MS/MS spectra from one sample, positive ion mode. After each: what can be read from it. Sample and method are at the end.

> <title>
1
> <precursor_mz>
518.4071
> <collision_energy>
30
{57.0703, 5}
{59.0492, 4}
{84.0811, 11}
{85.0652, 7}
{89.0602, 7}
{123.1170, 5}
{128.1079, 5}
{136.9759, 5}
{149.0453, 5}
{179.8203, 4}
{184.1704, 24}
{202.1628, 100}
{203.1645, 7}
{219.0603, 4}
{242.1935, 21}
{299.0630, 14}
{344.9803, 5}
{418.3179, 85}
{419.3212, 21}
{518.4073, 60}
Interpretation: Fragments with one fitting formula: 149.0453 C5H9O5+, 89.0602 C4H9O2+, 85.0652 C5H9O+, 84.0811 C5H10N+, 57.0703 C4H9+. RT = 367 s

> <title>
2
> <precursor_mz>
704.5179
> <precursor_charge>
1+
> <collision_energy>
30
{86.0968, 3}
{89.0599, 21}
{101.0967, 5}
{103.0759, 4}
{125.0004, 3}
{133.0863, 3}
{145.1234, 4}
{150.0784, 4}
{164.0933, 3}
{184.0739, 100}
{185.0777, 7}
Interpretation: Fragments with one fitting formula: 101.0967 C6H13O+, 89.0599 C4H9O2+. RT = 365 s

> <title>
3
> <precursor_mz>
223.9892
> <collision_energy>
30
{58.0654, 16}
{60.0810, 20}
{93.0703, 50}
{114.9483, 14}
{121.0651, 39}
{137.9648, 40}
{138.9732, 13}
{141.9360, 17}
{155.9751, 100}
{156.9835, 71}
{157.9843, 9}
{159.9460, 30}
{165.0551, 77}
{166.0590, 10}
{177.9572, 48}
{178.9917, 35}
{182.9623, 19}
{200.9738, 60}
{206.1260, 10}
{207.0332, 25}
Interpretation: Likely inorganic or metal-containing ion. This scan alone may not settle the call. Estimated probability 0.78. RT = 371 s

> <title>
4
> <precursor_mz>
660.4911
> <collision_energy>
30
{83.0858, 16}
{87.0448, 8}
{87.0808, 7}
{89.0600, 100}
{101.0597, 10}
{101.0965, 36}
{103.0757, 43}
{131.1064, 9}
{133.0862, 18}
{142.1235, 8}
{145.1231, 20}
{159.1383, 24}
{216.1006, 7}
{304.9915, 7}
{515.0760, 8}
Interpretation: [M+NH4]+ of C32H66O12; a weak lead is CCCCCCCCOCCCCOCCOCCOCCOCCOCCOCCOCCOCCOCCOCCO or something close to it. Estimated probability 0.51. RT = 369 s.
Peak assignments: 159.1383 C9H19O2+; 145.1231 C8H17O2+; 133.0862 C6H13O3+; 131.1064 C7H15O2+; 103.0757 C5H11O2+; 101.0965 C6H13O+; 101.0597 C5H9O2+; 89.0600 C4H9O2+; 87.0808 C5H11O+; 87.0448 C4H7O2+; 83.0858 C6H11+

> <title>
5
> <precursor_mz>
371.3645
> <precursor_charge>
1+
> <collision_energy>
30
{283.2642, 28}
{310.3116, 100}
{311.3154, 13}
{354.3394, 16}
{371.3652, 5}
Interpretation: Likely formula C22H46N2O2 ([M+H]+, ion C22H47N2O2+). Estimated probability 0.98. RT = 368 s.
Peak assignments: 371.3652 C22H47N2O2+ (precursor); 310.3116 C20H40NO+; 283.2642 C18H35O2+
Candidates for C22H46N2O2 [M+H]+, with the chance of each: 0.30 N-[2-(2-hydroxyethylamino)ethyl]octadecanamide, CCCCCCCCCCCCCCCCCC(=O)NCCNCCO; 0.03 N-(2-aminoethyl)-N-(2-hydroxyethyl)octadecanamide, CCCCCCCCCCCCCCCCCC(=O)N(CCN)CCO; 0.67 not listed

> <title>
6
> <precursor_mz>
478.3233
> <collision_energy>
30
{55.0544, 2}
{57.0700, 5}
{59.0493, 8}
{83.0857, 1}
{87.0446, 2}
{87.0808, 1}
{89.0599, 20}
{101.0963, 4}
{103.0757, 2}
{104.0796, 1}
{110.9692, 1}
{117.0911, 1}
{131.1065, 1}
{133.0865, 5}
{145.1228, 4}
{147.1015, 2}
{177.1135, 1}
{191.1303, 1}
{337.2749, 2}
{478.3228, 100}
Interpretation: Fragments with one fitting formula: 145.1228 C8H17O2+, 133.0865 C6H13O3+, 117.0911 C6H13O2+, 103.0757 C5H11O2+, 101.0963 C6H13O+, 89.0599 C4H9O2+, 87.0808 C5H11O+, 87.0446 C4H7O2+, 83.0857 C6H11+, 59.0493 C3H7O+, 57.0700 C4H9+, 55.0544 C4H7+. The spectrum may be mixed. RT = 367 s

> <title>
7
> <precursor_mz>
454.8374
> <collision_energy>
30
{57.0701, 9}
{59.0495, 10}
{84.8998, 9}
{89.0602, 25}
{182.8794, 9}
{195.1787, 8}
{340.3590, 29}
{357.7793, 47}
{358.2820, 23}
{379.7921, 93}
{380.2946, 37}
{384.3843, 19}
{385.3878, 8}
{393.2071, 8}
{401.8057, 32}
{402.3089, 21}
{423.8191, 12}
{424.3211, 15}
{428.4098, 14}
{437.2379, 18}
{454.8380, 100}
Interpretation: Likely multiply charged ion. Another ion of the same compound would help confirm this. Estimated probability 0.90. RT = 372 s

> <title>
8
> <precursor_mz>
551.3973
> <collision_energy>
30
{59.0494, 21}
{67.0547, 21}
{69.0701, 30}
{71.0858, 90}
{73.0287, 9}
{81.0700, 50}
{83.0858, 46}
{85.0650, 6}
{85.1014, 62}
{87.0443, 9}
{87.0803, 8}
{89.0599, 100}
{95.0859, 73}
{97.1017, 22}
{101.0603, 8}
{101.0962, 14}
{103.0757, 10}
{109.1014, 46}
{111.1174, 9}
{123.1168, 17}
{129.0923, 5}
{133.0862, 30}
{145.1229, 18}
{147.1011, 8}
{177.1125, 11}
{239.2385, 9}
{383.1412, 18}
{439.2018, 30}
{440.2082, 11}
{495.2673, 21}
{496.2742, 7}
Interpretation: Likely multiply charged ion. Another ion of the same compound would help confirm this. Estimated probability 0.90. The spectrum may be mixed. RT = 372 s

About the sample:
Mass spectrometer: Thermo Orbitrap Exploris 120
This injection: strain: isolate FR1; material: sterilized milk culture; group: thermophile; method: positive ion mode; treatment: thermophilic isolate inoculated, 55 C for 48 hours; chromatography: Reversed phase; ACQUITY UPLC HSS T3 (150 x 2.1mm,1.8um)
Data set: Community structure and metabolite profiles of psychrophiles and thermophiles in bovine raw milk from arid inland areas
